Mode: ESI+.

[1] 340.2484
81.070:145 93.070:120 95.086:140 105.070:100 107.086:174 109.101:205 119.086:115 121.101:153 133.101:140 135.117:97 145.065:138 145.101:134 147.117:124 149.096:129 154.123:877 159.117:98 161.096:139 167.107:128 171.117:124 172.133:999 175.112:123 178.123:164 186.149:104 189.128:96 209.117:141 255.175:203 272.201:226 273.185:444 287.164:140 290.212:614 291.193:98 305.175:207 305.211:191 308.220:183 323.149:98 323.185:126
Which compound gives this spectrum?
Likely formula C19H33NO4 ([M+H]+, ion C19H34NO4+). Confidence 0.87. RT = 7.8 min.
Annotated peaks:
- 305.211 C19H29O3+ (H2O + NH3 lost)
- 290.212 C18H28NO2+ (CH6O2 lost)
- 273.185 C18H25O2+ (CH9NO2 lost)
- 272.201 C18H26NO+ (CH8O3 lost)
- 255.175 C18H23O+ (CH11NO3 lost)
- 209.117 C12H17O3+ (C7H17NO lost)
- 186.149 C10H20NO2+ (C9H14O2 lost)
- 178.123 C11H16NO+ (C8H18O3 lost)
- 175.112 C12H15O+ (C7H19NO3 lost)
- 172.133 C9H18NO2+ (C10H16O2 lost)
- 171.117 C13H15+ (C6H19NO4 lost)
- 167.107 C10H15O2+ (C9H19NO2 lost)
- 161.096 C11H13O+ (C8H21NO3 lost)
- 159.117 C12H15+ (C7H19NO4 lost)
- 154.123 C9H16NO+ (C10H18O3 lost)
- 149.096 C10H13O+ (C9H21NO3 lost)
- 147.117 C11H15+ (C8H19NO4 lost)
- 145.101 C11H13+ (C8H21NO4 lost)
- 145.065 C10H9O+ (C9H25NO3 lost)
- 135.117 C10H15+
- 133.101 C10H13+
- 121.101 C9H13+
- 119.086 C9H11+
- 109.101 C8H13+
- 107.086 C8H11+
- 105.070 C8H9+
- 95.086 C7H11+
- 93.070 C7H9+
- 81.070 C6H9+

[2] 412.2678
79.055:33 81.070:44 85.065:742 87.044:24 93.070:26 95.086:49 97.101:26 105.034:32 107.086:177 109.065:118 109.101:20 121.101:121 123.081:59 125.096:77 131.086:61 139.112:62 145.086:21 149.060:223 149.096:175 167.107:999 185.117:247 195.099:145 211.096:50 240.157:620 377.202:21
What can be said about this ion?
Fragments with one fitting formula: 167.107 C10H15O2+, 149.096 C10H13O+, 139.112 C9H15O+, 131.086 C10H11+, 125.096 C8H13O+, 123.081 C8H11O+, 121.101 C9H13+, 109.065 C7H9O+, 107.086 C8H11+, 85.065 C5H9O+. No confident formula. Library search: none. RT = 7.8 min

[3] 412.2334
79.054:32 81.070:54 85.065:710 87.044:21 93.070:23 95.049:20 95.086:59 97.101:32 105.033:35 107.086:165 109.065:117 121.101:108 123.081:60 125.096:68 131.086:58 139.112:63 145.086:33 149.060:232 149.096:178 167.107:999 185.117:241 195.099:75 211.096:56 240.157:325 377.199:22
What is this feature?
Likely formula C21H30O7 ([M+NH4]+, ion C21H34NO7+). Confidence 0.87. RT = 7.9 min.
Annotated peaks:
- 211.096 C11H15O4+
- 185.117 C10H17O3+
- 167.107 C10H15O2+
- 149.096 C10H13O+
- 149.060 C9H9O2+
- 139.112 C9H15O+
- 131.086 C10H11+
- 125.096 C8H13O+
- 123.081 C8H11O+
- 121.101 C9H13+
- 109.065 C7H9O+
- 107.086 C8H11+
- 95.086 C7H11+
- 85.065 C5H9O+
- 81.070 C6H9+

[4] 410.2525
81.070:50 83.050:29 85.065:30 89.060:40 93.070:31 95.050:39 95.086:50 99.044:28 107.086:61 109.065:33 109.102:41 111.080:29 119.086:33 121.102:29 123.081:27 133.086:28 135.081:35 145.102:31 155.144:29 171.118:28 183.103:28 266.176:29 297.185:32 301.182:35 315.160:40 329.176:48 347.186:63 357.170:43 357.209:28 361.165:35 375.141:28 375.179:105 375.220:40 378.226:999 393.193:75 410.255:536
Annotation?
Best ion formula, uncertain: C22H36NO6+. A better scan would help confirm this. RT = 7.9 min

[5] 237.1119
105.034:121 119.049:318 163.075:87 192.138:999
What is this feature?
Best ion formula, uncertain: C13H17O4+. Some main peaks are unassigned, so the spectrum may be mixed. RT = 7.9 min

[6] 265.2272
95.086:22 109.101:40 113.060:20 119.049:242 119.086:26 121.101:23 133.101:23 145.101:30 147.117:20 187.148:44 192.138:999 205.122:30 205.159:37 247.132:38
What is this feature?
Best ion formula, uncertain: C16H29N2O+. This spectrum alone may not be enough to confirm it. Confidence 0.67. RT = 7.9 min.
Annotated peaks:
- 192.138 C12H18NO+ (C4H11N lost)
- 187.148 C14H19+ (C2H10N2O lost)
- 119.049 C8H7O+ (C8H22N2 lost)

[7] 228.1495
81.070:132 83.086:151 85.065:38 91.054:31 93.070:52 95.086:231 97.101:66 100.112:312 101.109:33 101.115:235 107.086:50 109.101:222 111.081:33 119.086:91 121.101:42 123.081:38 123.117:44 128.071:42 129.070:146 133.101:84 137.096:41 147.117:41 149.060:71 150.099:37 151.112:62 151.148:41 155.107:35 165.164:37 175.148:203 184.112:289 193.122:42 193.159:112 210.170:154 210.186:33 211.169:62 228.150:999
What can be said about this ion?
Best ion formula, uncertain: C14H18N3+. Confidence 0.82. RT = 8.0 min.
Annotated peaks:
- 228.150 C14H18N3+ (precursor)
- 184.112 C13H14N+ (CH4N2 lost)
- 147.117 C11H15+ (C3H3N3 lost)
- 133.101 C10H13+ (C4H5N3 lost)
- 129.070 C10H9+ (C4H9N3 lost)
- 123.117 C9H15+ (C5H3N3 lost)
- 121.101 C9H13+ (C5H5N3 lost)
- 119.086 C9H11+ (C5H7N3 lost)
- 109.101 C8H13+ (C6H5N3 lost)
- 107.086 C8H11+ (C6H7N3 lost)
- 100.112 C6H14N+ (C8H4N2 lost)
- 97.101 C7H13+ (C7H5N3 lost)
- 95.086 C7H11+ (C7H7N3 lost)
- 93.070 C7H9+ (C7H9N3 lost)
- 91.054 C7H7+ (C7H11N3 lost)
- 83.086 C6H11+ (C8H7N3 lost)
- 81.070 C6H9+ (C8H9N3 lost)

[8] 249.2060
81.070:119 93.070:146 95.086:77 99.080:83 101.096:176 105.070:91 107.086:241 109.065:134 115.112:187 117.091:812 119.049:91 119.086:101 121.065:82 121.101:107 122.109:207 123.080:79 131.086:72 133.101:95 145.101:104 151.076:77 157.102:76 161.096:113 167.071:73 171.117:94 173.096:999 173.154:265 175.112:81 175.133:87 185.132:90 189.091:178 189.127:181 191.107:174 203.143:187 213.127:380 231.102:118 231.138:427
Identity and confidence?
Likely formula C13H28O4 ([M+H]+, ion C13H29O4+). RT = 8.1 min

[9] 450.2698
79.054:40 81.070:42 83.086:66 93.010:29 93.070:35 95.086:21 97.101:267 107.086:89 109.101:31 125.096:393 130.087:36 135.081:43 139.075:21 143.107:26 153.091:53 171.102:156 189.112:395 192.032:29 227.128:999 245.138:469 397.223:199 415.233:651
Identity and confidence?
Best ion formula, uncertain: C21H40NO9+. RT = 8.1 min.
Annotated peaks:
- 415.233 C21H35O8+ (H2O + NH3 lost)
- 397.223 C21H33O7+ (2 H2O + NH3 lost)
- 245.138 C12H21O5+
- 227.128 C12H19O4+
- 189.112 C9H17O4+
- 171.102 C9H15O3+
- 153.091 C9H13O2+
- 135.081 C9H11O+
- 125.096 C8H13O+
- 107.086 C8H11+
- 97.101 C7H13+
- 83.086 C6H11+
- 81.070 C6H9+

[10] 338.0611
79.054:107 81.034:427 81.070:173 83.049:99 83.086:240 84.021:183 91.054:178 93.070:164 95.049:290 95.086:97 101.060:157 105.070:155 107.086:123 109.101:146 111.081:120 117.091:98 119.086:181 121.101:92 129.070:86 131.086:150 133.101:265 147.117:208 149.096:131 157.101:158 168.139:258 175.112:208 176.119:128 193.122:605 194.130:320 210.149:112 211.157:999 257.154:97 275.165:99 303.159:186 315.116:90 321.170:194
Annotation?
Fragments with one fitting formula: 133.101 C10H13+, 131.086 C10H11+, 129.070 C10H9+, 121.101 C9H13+, 119.086 C9H11+, 117.091 C6H13O2+, 111.081 C7H11O+, 109.101 C8H13+, 107.086 C8H11+, 105.070 C8H9+, 101.060 C5H9O2+, 95.086 C7H11+, 95.049 C6H7O+, 93.070 C7H9+, 91.054 C7H7+, 83.086 C6H11+, 83.049 C5H7O+, 81.070 C6H9+, 81.034 C5H5O+, 79.054 C6H7+. Possible markers: 91.054 (benzyl or tropylium). No confident formula. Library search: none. RT = 8.1 min

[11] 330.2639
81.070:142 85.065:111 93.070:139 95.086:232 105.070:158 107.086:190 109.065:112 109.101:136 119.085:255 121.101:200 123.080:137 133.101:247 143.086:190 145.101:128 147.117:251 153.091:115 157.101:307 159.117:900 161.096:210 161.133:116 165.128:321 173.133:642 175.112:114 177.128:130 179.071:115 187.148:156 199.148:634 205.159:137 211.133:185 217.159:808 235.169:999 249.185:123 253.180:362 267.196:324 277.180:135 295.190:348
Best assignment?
Likely formula C18H32O4 ([M+NH4]+, ion C18H36NO4+). Confidence 0.89. RT = 8.1 min.
Annotated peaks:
- 267.196 C16H27O3+ (C2H9NO lost)
- 253.180 C15H25O3+ (C3H11NO lost)
- 249.185 C16H25O2+ (C2H11NO2 lost)
- 235.169 C15H23O2+ (C3H13NO2 lost)
- 217.159 C15H21O+ (C3H15NO3 lost)
- 199.148 C15H19+ (C3H17NO4 lost)
- 177.128 C12H17O+ (C6H19NO3 lost)
- 175.112 C12H15O+ (C6H21NO3 lost)
- 173.133 C13H17+ (C5H19NO4 lost)
- 165.128 C11H17O+ (C7H19NO3 lost)
- 161.133 C12H17+ (C6H19NO4 lost)
- 161.096 C11H13O+ (C7H23NO3 lost)
- 159.117 C12H15+ (C6H21NO4 lost)
- 157.101 C12H13+ (C6H23NO4 lost)
- 153.091 C9H13O2+ (C9H23NO2 lost)
- 147.117 C11H15+ (C7H21NO4 lost)
- 145.101 C11H13+ (C7H23NO4 lost)
- 143.086 C11H11+ (C7H25NO4 lost)
- 133.101 C10H13+ (C8H23NO4 lost)
- 123.080 C8H11O+
- 121.101 C9H13+
- 119.085 C9H11+
- 109.101 C8H13+
- 109.065 C7H9O+
- 107.086 C8H11+
- 105.070 C8H9+
- 95.086 C7H11+
- 93.070 C7H9+
- 85.065 C5H9O+
- 81.070 C6H9+

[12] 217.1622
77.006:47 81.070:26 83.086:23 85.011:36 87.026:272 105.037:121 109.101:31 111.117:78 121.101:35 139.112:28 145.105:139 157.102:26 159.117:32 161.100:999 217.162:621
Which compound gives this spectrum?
Best ion formula, uncertain: C12H25OS+. This spectrum alone may not be enough to confirm it. Confidence 0.84. RT = 8.2 min.
Annotated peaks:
- 217.162 C12H25OS+ (precursor)
- 161.100 C8H17OS+ (C4H8 lost)
- 145.105 C8H17S+ (C4H8O lost)
- 111.117 C8H15+ (C4H10OS lost)
- 105.037 C4H9OS+ (C8H16 lost)
- 87.026 C4H7S+ (C8H18O lost)
- 77.006 C2H5OS+ (C10H20 lost)

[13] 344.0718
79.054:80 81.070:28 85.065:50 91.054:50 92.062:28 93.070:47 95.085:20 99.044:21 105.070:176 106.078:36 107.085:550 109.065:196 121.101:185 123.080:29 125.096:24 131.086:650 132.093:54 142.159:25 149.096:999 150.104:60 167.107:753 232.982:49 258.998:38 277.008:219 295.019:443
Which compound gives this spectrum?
Fragments with one fitting formula: 131.086 C10H11+, 121.101 C9H13+, 109.065 C7H9O+, 107.085 C8H11+, 105.070 C8H9+, 91.054 C7H7+, 85.065 C5H9O+, 79.054 C6H7+. Ranked ion formulas (unconfirmed): C15H19ClNO4S+ 0.16. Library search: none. RT = 8.2 min

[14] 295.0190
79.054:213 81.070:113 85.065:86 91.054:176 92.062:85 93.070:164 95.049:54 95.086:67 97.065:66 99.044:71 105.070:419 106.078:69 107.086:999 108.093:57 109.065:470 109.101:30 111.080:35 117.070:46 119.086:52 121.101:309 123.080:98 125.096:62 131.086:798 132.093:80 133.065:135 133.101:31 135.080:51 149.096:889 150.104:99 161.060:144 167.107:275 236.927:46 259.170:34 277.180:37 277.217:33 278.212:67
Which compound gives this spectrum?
Fragments with one fitting formula: 93.070 C7H9+, 91.054 C7H7+, 85.065 C5H9O+, 81.070 C6H9+, 79.054 C6H7+. Possible markers: 91.054 (benzyl or tropylium). No confident formula. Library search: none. RT = 8.2 min

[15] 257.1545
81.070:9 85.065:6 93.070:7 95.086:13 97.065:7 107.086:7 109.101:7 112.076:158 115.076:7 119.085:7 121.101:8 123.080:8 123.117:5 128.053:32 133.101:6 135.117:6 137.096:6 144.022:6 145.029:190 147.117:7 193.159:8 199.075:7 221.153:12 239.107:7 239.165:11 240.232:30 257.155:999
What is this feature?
Composition C17H21O2+; not identified further. Possibly formed in the source. RT = 8.2 min

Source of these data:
Source given for the study: environmental samples
Acquired on: Q Exactive
Study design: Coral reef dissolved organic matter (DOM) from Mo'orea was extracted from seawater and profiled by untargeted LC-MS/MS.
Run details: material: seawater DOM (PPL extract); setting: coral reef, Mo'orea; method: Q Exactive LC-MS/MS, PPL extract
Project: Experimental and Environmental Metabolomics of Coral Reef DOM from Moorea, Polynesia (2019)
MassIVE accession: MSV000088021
